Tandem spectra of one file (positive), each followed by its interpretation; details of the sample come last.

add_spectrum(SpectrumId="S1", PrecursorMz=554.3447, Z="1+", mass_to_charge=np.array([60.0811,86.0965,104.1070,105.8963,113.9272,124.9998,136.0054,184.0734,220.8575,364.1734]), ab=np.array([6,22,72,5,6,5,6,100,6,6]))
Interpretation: A weak lead: PC 18:0;O, C26H52NO9P, [M+H]+. Estimated probability 0.92. Retention time: 320 s.
Peak formulas, by exact mass: 60.0811 C3H10N+ | 86.0965 C5H12N+ | 104.1070 C5H14NO+ | 124.9998 C2H6O4P+ | 184.0734 C5H15NO4P+ | 364.1734 C12H31NO9P+

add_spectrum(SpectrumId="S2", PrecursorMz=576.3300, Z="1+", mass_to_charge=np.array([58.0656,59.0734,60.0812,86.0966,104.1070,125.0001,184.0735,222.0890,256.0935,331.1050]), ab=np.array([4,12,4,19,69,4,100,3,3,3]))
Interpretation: Ion C28H51NO9P+, likely [M+H]+ of C28H50NO9P; structure open. Likely class: Glycerophospholipids. Estimated probability 0.97. Retention time: 331 s.
Peak formulas, by exact mass: 58.0656 C3H8N+ | 60.0812 C3H10N+ | 86.0966 C5H12N+ | 104.1070 C5H14NO+ | 184.0735 C5H15NO4P+

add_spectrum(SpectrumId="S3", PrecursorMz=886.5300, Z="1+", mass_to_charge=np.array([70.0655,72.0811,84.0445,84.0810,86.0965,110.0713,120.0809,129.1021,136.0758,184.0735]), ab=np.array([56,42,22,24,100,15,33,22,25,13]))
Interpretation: By mass alone: 136.0758 C8H10NO+, 120.0809 C8H10N+, 110.0713 C5H8N3+, 86.0965 C5H12N+, 84.0810 C5H10N+, 84.0445 C4H6NO+, 72.0811 C4H10N+, 70.0655 C4H8N+. Possible markers: 136.0758 (tyrosine immonium), 120.0809 (phenylalanine immonium), 110.0713 (histidine immonium). Formula: undetermined. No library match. Retention time: 333 s.

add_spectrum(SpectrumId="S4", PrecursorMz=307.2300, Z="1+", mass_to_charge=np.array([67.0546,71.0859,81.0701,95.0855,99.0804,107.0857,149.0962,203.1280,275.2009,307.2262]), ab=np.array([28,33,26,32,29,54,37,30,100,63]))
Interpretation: By mass alone: 107.0857 C8H11+, 99.0804 C6H11O+, 95.0855 C7H11+, 81.0701 C6H9+, 71.0859 C5H11+, 67.0546 C5H7+. Formula: undetermined. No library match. Retention time: 337 s.

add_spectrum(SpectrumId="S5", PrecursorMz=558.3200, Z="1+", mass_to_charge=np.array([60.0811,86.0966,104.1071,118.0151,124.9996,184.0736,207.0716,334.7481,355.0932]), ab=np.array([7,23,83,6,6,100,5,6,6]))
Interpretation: A weak lead: LPC 20:5;O, C28H48NO8P, [M+H]+. Estimated probability 0.67. Retention time: 337 s.
Peak formulas, by exact mass: 60.0811 C3H10N+ | 86.0966 C5H12N+ | 104.1071 C5H14NO+ | 124.9996 C2H6O4P+ | 184.0736 C5H15NO4P+

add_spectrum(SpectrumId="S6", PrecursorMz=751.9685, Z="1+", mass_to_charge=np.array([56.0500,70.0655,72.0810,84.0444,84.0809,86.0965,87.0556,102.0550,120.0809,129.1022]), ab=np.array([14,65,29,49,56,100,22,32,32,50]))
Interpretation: By mass alone: 120.0809 C8H10N+, 102.0550 C4H8NO2+, 87.0556 C3H7N2O+, 86.0965 C5H12N+, 84.0809 C5H10N+, 84.0444 C4H6NO+, 72.0810 C4H10N+, 70.0655 C4H8N+, 56.0500 C3H6N+. Possible markers: 120.0809 (phenylalanine immonium), 84.0809 (lysine or pipecolate immonium), 84.0444 (glutamate or glutamine fragment). Formula: undetermined. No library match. Retention time: 344 s.

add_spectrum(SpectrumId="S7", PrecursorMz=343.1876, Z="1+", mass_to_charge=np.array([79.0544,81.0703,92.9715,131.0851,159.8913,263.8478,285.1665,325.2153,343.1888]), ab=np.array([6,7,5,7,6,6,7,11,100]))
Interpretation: Composition C19H28NaO4+; not identified further. This ion alone may not settle the call. Retention time: 353 s.

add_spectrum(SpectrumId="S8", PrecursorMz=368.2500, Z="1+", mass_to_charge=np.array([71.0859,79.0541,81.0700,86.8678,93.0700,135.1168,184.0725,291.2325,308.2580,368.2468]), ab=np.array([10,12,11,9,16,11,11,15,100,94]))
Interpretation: By mass alone: 135.1168 C10H15+, 93.0700 C7H9+, 81.0700 C6H9+, 79.0541 C6H7+, 71.0859 C5H11+. Formula: undetermined. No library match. Retention time: 357 s.

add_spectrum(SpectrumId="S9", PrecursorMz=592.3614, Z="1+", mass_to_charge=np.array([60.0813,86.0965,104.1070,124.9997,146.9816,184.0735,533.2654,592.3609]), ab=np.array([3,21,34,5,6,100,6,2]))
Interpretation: Tentative composition C29H55NO9P+. Estimated probability 0.60. Retention time: 372 s.
Peak formulas, by exact mass: 86.0965 C5H12N+ | 104.1070 C5H14NO+ | 124.9997 C2H6O4P+ | 184.0735 C5H15NO4P+ | 592.3609 C29H55NO9P+ (precursor)

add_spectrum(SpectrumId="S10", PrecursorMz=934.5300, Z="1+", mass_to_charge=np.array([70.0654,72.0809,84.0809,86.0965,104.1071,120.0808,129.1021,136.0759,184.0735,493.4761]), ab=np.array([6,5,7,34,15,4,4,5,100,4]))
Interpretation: By mass alone: 136.0759 C8H10NO+, 104.1071 C5H14NO+, 86.0965 C5H12N+, 84.0809 C5H10N+, 70.0654 C4H8N+. Formula: undetermined. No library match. Retention time: 376 s.

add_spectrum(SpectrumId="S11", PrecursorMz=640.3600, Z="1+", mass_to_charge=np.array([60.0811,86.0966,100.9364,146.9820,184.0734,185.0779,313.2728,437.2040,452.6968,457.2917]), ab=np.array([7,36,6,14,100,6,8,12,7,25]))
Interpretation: By mass alone: 86.0966 C5H12N+, 60.0811 C3H10N+. Formula: undetermined. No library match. Retention time: 385 s.

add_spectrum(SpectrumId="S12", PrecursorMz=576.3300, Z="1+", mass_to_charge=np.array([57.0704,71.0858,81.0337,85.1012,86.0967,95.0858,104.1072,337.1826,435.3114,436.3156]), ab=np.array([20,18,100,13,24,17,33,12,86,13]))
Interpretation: Ion C28H51NO9P+, likely [M+H]+ of C28H50NO9P; structure open. Likely class: Glycerophospholipids. Estimated probability 0.88. Retention time: 386 s.
Candidates for C28H50NO9P [M+H]+, with the chance of each: CCCCCCCCCCCCCCCC(=O)OCC(COP(=O)(O)OCCN)OC(=O)CCc1ccco1 (in silico) (0.20) | none of these (0.80)
Peak formulas, by exact mass: 57.0704 C4H9+ | 71.0858 C5H11+ | 81.0337 C5H5O+ | 85.1012 C6H13+ | 86.0967 C5H12N+ | 95.0858 C7H11+ | 104.1072 C5H14NO+ | 435.3114 C26H43O5+

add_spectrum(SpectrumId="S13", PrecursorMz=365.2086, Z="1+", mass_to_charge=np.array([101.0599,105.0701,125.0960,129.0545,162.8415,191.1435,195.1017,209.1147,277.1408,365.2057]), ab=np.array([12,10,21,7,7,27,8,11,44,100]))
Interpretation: By mass alone: 125.0960 C8H13O+, 105.0701 C8H9+, 101.0599 C5H9O2+. Formula: undetermined. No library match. Retention time: 386 s.

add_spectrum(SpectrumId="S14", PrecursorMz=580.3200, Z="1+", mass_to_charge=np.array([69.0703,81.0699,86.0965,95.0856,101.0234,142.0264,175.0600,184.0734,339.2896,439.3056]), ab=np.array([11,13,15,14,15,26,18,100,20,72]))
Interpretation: By mass alone: 101.0234 C4H5O3+, 95.0856 C7H11+, 86.0965 C5H12N+, 81.0699 C6H9+, 69.0703 C5H9+. Formula: undetermined. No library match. Retention time: 387 s.

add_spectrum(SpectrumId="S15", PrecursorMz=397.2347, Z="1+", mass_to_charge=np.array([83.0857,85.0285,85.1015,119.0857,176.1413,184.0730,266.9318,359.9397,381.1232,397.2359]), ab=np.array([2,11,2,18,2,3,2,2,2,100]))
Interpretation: Tentative composition C23H34NaO4+. This ion alone may not settle the call. Estimated probability 0.82. Retention time: 388 s.
Peak formulas, by exact mass: 83.0857 C6H11+ | 85.0285 C4H5O2+ | 85.1015 C6H13+ | 119.0857 C9H11+ | 184.0730 C9H12O4+• | 397.2359 C23H34NaO4+ (precursor)

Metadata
Species: Mus musculus
MS platform: Q Exactive
Extract: methanol-water (1:1)
Method: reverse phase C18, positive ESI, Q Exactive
Dataset: ABX 3D Mouse Plates 1-16
